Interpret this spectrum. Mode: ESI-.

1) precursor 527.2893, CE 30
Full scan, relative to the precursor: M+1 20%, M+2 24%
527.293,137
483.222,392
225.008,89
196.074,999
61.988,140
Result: Ion formula probably C27H43O10-. Another ion of the same compound would help confirm this. Eluted at 1.4 min.

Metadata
Instrument: ABI Sciex 6600 TripleTOF
Run type: pooled QC
Method: HILIC, negative mode
This injection: chromatography: HILIC; ACQUITY UPLC BEH Amide (100 x 2.1mm,1.7um); sample source: holobiont; material: Holobiont
Dataset: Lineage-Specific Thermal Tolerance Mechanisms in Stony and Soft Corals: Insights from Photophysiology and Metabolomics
